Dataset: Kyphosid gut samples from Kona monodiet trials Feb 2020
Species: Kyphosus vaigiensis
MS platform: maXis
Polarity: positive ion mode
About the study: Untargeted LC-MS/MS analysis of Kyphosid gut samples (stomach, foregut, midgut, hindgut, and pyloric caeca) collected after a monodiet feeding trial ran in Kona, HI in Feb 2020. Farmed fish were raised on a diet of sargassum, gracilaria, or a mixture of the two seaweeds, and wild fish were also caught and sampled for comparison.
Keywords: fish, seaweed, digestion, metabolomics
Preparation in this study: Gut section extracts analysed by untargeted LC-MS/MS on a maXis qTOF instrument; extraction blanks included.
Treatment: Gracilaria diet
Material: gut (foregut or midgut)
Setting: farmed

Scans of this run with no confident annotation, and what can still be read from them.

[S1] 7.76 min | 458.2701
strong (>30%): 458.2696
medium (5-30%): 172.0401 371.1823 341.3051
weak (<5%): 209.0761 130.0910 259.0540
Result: Ion formula C25H41NNaO3S+; adduct and structure open. A better scan would help confirm this.

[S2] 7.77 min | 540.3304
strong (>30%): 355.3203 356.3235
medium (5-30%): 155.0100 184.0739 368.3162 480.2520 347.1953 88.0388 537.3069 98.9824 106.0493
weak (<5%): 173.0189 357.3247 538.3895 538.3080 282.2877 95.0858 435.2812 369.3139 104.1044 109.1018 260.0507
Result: Likely the lipid LPS 19:0 (C25H50NO9P, [M+H]+). (p = 0.88).
Annotated peaks: 88.0388: C3H6NO2+; 106.0493: C3H8NO3+; 155.0100: C3H8O5P+; 184.0739: C5H15NO4P+; 355.3203: C22H43O3+; 368.3162: C22H42NO3+

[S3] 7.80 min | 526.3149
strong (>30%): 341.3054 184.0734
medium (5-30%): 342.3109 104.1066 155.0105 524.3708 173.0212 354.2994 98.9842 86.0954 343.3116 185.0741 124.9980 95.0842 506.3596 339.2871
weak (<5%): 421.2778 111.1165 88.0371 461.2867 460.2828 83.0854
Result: Tentatively the lipid LPS 18:0 (C24H48NO9P, [M+H]+). (p = 0.57).
Annotated peaks: 86.0954: C5H12N+; 98.9842: H4O4P+; 104.1066: C5H14NO+; 111.1165: C8H15+; 155.0105: C3H8O5P+; 173.0212: C3H10O6P+; 184.0734: C5H15NO4P+; 339.2871: C21H39O3+; 341.3054: C21H41O3+; 354.2994: C21H40NO3+

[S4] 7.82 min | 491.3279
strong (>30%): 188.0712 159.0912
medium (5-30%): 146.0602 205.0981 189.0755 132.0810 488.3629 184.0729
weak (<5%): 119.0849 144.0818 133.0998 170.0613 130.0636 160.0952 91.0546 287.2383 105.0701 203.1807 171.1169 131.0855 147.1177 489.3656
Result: Best ion formula, uncertain: C31H43N2O3+. A better scan would help confirm this.

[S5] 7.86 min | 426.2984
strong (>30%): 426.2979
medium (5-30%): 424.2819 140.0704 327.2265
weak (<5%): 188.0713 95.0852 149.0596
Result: Ion formula C25H41NNaO3+; adduct and structure open. Another ion of the same compound would help confirm this.

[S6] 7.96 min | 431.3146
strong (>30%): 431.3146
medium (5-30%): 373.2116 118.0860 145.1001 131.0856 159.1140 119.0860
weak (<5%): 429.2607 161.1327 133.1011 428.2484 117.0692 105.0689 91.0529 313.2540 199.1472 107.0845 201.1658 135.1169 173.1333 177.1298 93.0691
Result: By mass alone: 161.1327 C12H17+, 145.1001 C11H13+, 135.1169 C10H15+, 133.1011 C10H13+, 131.0856 C10H11+, 119.0860 C9H11+, 118.0860 C5H12NO2+, 117.0692 C9H9+, 107.0845 C8H11+, 105.0689 C8H9+, 93.0691 C7H9+.

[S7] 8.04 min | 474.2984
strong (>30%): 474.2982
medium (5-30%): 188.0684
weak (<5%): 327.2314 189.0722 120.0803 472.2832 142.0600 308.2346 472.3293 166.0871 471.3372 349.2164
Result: Tentatively the lipid FA 20:4 amide of phenylalanine (C29H41NO3, [M+Na]+). (p = 0.69).
Annotated peaks: 120.0803: C8H10N+; 188.0684: C9H11NNaO2+; 308.2346: C20H31NNa+; 327.2314: C22H31O2+; 474.2982: C29H41NNaO3+ precursor

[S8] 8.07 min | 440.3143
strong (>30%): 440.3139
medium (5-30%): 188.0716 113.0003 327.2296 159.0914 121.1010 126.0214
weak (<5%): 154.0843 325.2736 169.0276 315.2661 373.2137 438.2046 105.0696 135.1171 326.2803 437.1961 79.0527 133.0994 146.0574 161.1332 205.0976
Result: Ion C26H43NNaO3+, likely [M+Na]+ of C26H43NO3; structure open. Another ion of the same compound would help confirm this. (p = 0.90).
Annotated peaks: 105.0696: C8H9+; 121.1010: C9H13+; 135.1171: C10H15+; 146.0574: C7H9NNaO+; 154.0843: C6H13NNaO2+; 325.2736: C20H37O3+; 326.2803: C21H37NNa+; 440.3139: C26H43NNaO3+ precursor

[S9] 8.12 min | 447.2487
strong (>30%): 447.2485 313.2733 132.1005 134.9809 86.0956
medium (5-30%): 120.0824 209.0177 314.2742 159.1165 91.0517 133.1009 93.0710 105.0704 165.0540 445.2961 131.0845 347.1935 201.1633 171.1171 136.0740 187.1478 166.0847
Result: By mass alone: 171.1171 C13H15+, 159.1165 C12H15+, 133.1009 C10H13+, 131.0845 C10H11+, 105.0704 C8H9+, 86.0956 C5H12N+.

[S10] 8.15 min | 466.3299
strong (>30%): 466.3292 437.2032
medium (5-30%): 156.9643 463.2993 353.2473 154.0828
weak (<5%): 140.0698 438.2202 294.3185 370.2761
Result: Ion formula C28H45NNaO3+; adduct and structure open. Another ion of the same compound would help confirm this.

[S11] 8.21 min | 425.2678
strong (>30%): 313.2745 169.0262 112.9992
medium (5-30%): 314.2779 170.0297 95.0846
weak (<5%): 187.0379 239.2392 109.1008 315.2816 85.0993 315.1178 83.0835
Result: Ion formula C20H42O7P+; adduct and structure open. Class: Glycerophospholipids. (p = 1.00).
Annotated peaks: 95.0846: C7H11+; 112.9992: CH6O4P+; 169.0262: C4H10O5P+

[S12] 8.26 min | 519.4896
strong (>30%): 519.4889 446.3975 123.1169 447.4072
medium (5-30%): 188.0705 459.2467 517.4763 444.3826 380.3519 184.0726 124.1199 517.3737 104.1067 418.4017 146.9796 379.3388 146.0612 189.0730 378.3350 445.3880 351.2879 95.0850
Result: Ion C33H63N2O2+, likely [M+H]+ of C33H62N2O2; structure open. (p = 0.80).
Candidates for C33H62N2O2 [M+H]+, with the chance of each: CCCCCCCCCCCCCCCCCCCCC1CC(=O)N(C2CC(C)(C)NC(C)(C)C2)C1=O (in silico), p=0.19; CCCCCCCCCCC1(CCCCCCCCCC)CC(=O)N(C2CC(C)(C)NC(C)(C)C2)C1=O, p=0.07; other, p=0.74
Annotated peaks: 95.0850: C7H11+; 104.1067: C5H14NO+; 123.1169: C9H15+; 378.3350: C24H44NO2+; 380.3519: C24H46NO2+; 418.4017: C28H52NO+; 446.3975: C29H52NO2+; 447.4072: C29H53NO2+•; 519.4889: C33H63N2O2+ precursor

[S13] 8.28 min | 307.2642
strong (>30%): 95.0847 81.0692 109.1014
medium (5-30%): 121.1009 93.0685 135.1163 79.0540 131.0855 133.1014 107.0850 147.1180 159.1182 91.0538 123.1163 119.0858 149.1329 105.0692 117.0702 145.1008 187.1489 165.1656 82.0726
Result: Ion C20H35O2+, likely [M+H]+ of C20H34O2; structure open. Class: Fatty Acyls. (p = 0.94).
Annotated peaks: 79.0540: C6H7+; 81.0692: C6H9+; 91.0538: C7H7+; 95.0847: C7H11+; 105.0692: C8H9+; 107.0850: C8H11+; 109.1014: C8H13+; 117.0702: C9H9+; 119.0858: C9H11+; 121.1009: C9H13+; 123.1163: C9H15+; 131.0855: C10H11+; 133.1014: C10H13+; 135.1163: C10H15+; 145.1008: C11H13+; 149.1329: C11H17+

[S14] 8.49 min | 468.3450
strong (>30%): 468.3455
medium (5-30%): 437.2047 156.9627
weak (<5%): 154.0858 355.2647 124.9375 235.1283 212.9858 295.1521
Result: Ion formula C28H47NNaO3+; adduct and structure open. Another ion of the same compound would help confirm this.

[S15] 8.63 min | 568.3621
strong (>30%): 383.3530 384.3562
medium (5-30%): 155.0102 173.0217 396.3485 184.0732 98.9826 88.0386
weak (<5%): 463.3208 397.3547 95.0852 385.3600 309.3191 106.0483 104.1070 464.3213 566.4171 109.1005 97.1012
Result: Ion formula C27H55NO9P+; adduct and structure open.

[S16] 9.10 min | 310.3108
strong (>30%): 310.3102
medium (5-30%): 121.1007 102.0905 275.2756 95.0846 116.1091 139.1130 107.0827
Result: Best ion formula, uncertain: C20H40NO+. (p = 0.72).
Annotated peaks: 95.0846: C7H11+; 102.0905: C5H12NO+; 121.1007: C9H13+; 310.3102: C20H40NO+ precursor

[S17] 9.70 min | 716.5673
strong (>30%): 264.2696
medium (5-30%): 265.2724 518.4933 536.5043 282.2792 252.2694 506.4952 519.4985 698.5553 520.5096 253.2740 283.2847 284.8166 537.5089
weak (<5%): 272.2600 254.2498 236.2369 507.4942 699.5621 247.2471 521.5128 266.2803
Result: Ion formula C40H78NO9+; adduct and structure open. A better scan would help confirm this.

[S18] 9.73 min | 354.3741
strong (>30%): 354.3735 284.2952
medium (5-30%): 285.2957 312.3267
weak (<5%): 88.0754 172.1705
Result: Tentatively N-(3-methylbutyl)octadecanamide, CCCCCCCCCCCCCCCCCC(=O)NCCC(C)C or a related isomer (C23H47NO, [M+H]+). (p = 0.51).
Candidates for C23H47NO [M+H]+, with the chance of each: amylamine-C18:0, CCCCCCCCCCCCCCCCCC(=O)NCCCCC, p=0.11; N-(3-methylbutyl)octadecanamide, CCCCCCCCCCCCCCCCCC(=O)NCCC(C)C, p=0.07; other, p=0.82
Annotated peaks: 88.0754: C4H10NO+; 284.2952: C18H38NO+; 312.3267: C20H42NO+; 354.3735: C23H48NO+ precursor

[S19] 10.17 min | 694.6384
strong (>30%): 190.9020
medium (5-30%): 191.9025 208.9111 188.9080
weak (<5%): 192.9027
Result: Likely inorganic or metal-containing ion. (p = 0.80)

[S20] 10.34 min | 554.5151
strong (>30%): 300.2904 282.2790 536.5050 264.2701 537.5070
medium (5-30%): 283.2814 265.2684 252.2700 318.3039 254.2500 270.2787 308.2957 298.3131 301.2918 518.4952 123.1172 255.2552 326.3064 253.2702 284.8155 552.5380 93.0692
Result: Likely the lipid Cer 34:1;O3 (C34H67NO4, [M+H]+). (p = 0.76).
Annotated peaks: 93.0692: C7H9+; 123.1172: C9H15+; 270.2787: C17H36NO+; 282.2790: C18H36NO+; 300.2904: C18H38NO2+; 536.5050: C34H66NO3+

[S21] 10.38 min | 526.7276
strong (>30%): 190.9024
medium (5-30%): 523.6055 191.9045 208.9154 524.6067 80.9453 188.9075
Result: Likely inorganic or metal-containing ion. (p = 0.80)

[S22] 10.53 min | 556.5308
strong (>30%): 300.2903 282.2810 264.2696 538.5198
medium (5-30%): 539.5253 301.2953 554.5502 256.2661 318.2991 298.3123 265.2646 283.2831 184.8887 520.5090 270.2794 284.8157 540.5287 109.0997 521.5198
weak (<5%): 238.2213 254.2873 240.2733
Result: Ion formula C34H70NO4+; adduct and structure open. A better scan would help confirm this.
